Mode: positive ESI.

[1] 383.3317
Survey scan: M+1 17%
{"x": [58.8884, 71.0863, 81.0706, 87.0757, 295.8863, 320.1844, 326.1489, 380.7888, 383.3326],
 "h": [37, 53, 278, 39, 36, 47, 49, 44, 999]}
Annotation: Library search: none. Formula: undetermined. Fragments with one fitting formula: 81.0706 C6H9+, 71.0863 C5H11+. Observed at 1049 s. Energy setting: 30.

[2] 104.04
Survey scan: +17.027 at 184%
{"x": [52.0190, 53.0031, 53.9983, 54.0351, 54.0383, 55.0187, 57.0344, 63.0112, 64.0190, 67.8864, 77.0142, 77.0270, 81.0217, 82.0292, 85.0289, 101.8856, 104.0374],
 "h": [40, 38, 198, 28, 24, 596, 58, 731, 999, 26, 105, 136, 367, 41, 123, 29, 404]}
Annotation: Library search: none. Formula: undetermined. Observed at 1047 s. Energy setting: 30.

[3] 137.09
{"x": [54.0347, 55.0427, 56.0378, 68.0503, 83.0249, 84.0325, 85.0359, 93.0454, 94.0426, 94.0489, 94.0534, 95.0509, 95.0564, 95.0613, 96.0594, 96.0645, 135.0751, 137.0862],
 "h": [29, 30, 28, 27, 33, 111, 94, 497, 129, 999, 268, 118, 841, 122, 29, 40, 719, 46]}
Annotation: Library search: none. Formula: undetermined. Observed at 1047 s. Energy setting: 30.

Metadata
Species: Zea mays
Mass spectrometer: Thermo Q Exactive Orbitrap
Run details: time: 16 days after pollination; material: Maize kernel; treatment: control temperature (normal day / normal night); method: positive mode; chromatography: Reversed phase; ACE Excel 2 C18-PFP (100 x 2.1mm, 2um)
Study: 2014 Biotron Experiment Metabolites
